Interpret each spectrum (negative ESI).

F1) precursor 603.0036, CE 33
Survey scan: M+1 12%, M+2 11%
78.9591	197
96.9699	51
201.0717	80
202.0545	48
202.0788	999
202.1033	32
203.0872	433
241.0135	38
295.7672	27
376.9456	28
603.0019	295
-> Ranked ion formulas (unconfirmed): C12H21N4O18P2S- (95% of fragment height). It comes off at 8.0 min.

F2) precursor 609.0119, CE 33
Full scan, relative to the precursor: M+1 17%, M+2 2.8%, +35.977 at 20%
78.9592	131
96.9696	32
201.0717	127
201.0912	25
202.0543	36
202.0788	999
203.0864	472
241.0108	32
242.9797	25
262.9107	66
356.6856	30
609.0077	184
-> Ranked ion formulas (unconfirmed): C14H19N4O19P2- (91% of fragment height). The first would be C14H20N4O19P2 as [M-H]-. It comes off at 8.0 min.

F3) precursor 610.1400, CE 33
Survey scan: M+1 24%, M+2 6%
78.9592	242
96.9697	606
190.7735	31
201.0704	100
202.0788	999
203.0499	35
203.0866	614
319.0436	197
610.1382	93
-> Ranked ion formulas (unconfirmed): C19H33NO19P- (96% of fragment height). Under C19H33NO19P-: fragments: 319.0436 C8H16O11P-, 96.9697 H2O4P-, 78.9592 O3P-. It comes off at 8.0 min.

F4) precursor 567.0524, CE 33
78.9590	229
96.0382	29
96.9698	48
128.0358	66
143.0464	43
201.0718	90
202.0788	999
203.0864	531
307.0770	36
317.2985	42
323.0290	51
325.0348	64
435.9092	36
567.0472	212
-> Ranked ion formulas (unconfirmed): C17H21N4O14P2- (92% of fragment height). The spectrum may be mixed. It comes off at 8.0 min.

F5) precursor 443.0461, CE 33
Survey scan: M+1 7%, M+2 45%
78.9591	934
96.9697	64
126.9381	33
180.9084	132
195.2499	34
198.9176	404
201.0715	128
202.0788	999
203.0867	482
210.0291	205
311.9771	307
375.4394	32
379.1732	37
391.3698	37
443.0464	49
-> Likely copper adduct ion: CuC12H23NO11Na-. It comes off at 8.1 min.

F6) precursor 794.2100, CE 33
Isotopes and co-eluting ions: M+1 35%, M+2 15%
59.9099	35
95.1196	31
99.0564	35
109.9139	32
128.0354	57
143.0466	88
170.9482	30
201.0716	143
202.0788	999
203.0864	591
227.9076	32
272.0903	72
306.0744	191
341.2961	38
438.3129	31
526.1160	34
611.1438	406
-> Low-mass fragments fit 143.0466 C5H7N2O3-, 128.0354 C5H6NO3-. It comes off at 8.8 min.

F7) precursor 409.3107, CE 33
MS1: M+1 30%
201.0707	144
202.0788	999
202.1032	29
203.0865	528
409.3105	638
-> Ion formula probably C28H41O2-. It comes off at 9.2 min.

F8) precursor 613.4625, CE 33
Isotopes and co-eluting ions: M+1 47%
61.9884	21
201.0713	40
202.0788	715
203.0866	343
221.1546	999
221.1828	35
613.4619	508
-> Ranked ion formulas (unconfirmed): C42H61O3- (76% of fragment height). The first would be C42H62O3 as [M-H]-. It comes off at 11.9 min.

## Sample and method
Instrument: Thermo Orbitrap Exploris 120
Sample metadata: run type: pooled QC; material: Colon; chromatography: HILIC; ACQUITY UPLC BEH Amide (150 x 2.1 mm, 1.7 μm)
Study: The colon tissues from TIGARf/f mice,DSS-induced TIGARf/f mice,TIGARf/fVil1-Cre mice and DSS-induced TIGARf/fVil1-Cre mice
